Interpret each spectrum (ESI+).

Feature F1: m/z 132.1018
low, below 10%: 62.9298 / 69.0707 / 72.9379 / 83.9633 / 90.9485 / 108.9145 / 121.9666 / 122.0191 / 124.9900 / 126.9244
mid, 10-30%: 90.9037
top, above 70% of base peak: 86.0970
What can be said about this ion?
Precursor loses CH2O2 to 86.0970. Tentatively Leucine, CC(C)CC(N)C(=O)O or a related isomer (C6H13NO2, [M+H]+). Likely class: Carboxylic acids and derivatives. Confidence 0.57. Retention 7.1 min.
Candidates for C6H13NO2 [M+H]+, with the chance of each: Leucine, CC(C)CC(N)C(=O)O, p=0.57 | Isoleucine, CCC(C)C(N)C(=O)O, p=0.10 | none of these, p=0.33

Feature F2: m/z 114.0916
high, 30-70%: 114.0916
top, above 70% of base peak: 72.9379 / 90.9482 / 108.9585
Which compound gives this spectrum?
Best ion formula, uncertain: C6H12NO+. Some main peaks are unassigned, so the spectrum may be mixed. Retention 7.5 min.

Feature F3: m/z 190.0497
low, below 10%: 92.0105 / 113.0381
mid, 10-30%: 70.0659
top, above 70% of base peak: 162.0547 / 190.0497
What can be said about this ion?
Precursor loses CO to 162.0547. Ion C10H8NO3+, likely [M+H]+ of C10H7NO3; structure open. Confidence 0.88. Retention 7.1 min.
Candidates for C10H7NO3 [M+H]+, with the chance of each: Kynurenic acid, O=C(O)c1cc(=O)c2ccccc2[nH]1, p=0.44 | (8-hydroxyquinolin-2-yl) formate, O=COc1ccc2cccc(O)c2n1, p=0.10 | 8-hydroxy-2-quinolinecarboxylic acid, O=C(O)c1ccc2cccc(O)c2n1, p=0.05 | none of these, p=0.41

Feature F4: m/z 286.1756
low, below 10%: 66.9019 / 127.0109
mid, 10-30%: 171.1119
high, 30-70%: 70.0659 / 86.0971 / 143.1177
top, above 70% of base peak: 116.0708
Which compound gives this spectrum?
Tentatively Ala-Val-Pro, CC(N)C(=O)NC(C(=O)N1CCCC1C(=O)O)C(C)C or a related isomer (C13H23N3O4, [M+H]+). Confidence 0.50. Retention 7.0 min.
Candidates for C13H23N3O4 [M+H]+, with the chance of each: Ala-Val-Pro, CC(N)C(=O)NC(C(=O)N1CCCC1C(=O)O)C(C)C, p=0.50 | Val-Ala-Pro, CC(NC(=O)C(N)C(C)C)C(=O)N1CCCC1C(=O)O, p=0.04 | CC(C)CC(N)C(=O)NCC(=O)N1CCCC1C(=O)O, p=0.04 | none of these, p=0.42

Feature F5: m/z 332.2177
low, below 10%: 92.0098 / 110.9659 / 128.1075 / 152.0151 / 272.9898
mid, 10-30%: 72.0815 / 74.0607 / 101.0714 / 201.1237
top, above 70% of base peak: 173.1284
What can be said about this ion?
Ion C15H30N3O5+, likely [M+H]+ of C15H29N3O5; structure open. Confidence 0.98. Retention 7.3 min.
Candidates for C15H29N3O5 [M+H]+, with the chance of each: Thr-Val-Leu, CC(C)CC(NC(=O)C(NC(=O)C(N)C(C)O)C(C)C)C(=O)O, p=0.21 | Thr-Val-Ile, CCC(C)C(NC(=O)C(NC(=O)C(N)C(C)O)C(C)C)C(=O)O, p=0.09 | none of these, p=0.70

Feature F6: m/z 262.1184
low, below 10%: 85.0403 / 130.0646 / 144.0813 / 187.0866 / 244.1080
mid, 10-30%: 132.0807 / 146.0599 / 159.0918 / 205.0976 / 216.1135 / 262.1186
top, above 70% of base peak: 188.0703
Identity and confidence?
Precursor loses CH2O2 to 216.1135. Tentatively Glycyl-tryptophan, NCC(=O)NC(Cc1c[nH]c2ccccc12)C(=O)O or a related isomer (C13H15N3O3, [M+H]+). Confidence 0.68. Retention 7.0 min.
Candidates for C13H15N3O3 [M+H]+, with the chance of each: Glycyl-tryptophan, NCC(=O)NC(Cc1c[nH]c2ccccc12)C(=O)O, p=0.68 | none of these, p=0.32

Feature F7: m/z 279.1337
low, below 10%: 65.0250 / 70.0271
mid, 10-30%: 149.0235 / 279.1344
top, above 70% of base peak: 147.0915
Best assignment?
Precursor loses C5H8O4 to 147.0915. Ion C14H19N2O4+, likely [M+H]+ of C14H18N2O4; structure open. Confidence 0.81. Retention 7.2 min.
Candidates for C14H18N2O4 [M+H]+, with the chance of each: alpha-ribazole, Cc1cc2ncn(C3OC(CO)C(O)C3O)c2cc1C, p=0.47 | Cc1cccc2c1nc(C)n2C1OC(CO)C(O)C1O, p=0.04 | none of these, p=0.49

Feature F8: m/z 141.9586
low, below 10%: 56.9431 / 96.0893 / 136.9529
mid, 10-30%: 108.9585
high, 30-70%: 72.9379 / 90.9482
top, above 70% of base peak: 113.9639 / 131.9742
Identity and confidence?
Reads as inorganic or metal-containing ion. Confidence 0.80. Retention 7.3 min.

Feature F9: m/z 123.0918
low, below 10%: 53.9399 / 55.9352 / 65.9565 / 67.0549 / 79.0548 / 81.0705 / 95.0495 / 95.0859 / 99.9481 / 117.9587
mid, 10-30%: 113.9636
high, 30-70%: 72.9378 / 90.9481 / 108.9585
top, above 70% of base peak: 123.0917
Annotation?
Best ion formula, uncertain: C7H11N2+. The call may need more than this one scan. Some main peaks are unassigned, so the spectrum may be mixed. Retention 7.3 min.

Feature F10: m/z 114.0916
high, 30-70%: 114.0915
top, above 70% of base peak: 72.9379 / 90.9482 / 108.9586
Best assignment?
Best ion formula, uncertain: C6H12NO+. Some main peaks are unassigned, so the spectrum may be mixed. Retention 7.1 min.

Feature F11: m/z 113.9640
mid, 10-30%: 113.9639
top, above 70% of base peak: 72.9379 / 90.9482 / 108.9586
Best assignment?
Likely iron adduct ion: FeC2H4NO+. Confidence 0.97. Retention 7.2 min.

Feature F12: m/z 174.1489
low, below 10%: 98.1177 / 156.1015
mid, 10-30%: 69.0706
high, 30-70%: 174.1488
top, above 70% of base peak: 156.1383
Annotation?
Precursor loses H2O to 156.1383. Ion C9H20NO2+, likely [M+H]+ of C9H19NO2; structure open. Confidence 0.86. Retention 7.2 min.

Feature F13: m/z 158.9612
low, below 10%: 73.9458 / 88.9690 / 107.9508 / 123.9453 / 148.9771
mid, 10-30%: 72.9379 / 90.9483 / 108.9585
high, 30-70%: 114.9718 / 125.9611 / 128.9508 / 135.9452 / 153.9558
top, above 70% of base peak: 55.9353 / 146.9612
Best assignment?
Reads as inorganic or metal-containing ion. Confidence 0.80. Retention 7.3 min.

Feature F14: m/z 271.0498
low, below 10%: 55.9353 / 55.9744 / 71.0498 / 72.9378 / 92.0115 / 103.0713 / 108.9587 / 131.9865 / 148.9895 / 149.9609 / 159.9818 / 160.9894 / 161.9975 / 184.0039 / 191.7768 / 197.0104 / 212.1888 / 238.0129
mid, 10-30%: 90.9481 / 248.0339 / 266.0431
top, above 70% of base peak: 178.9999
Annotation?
Likely iron adduct ion: FeC10H17NO4+. Confidence 0.86. Retention 7.4 min.

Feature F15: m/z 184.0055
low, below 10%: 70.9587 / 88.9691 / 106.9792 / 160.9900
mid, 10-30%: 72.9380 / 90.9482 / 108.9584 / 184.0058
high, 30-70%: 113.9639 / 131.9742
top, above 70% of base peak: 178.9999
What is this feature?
Reads as inorganic or metal-containing ion. Confidence 0.80. Retention 7.4 min.

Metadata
Instrument: Q Exactive
Study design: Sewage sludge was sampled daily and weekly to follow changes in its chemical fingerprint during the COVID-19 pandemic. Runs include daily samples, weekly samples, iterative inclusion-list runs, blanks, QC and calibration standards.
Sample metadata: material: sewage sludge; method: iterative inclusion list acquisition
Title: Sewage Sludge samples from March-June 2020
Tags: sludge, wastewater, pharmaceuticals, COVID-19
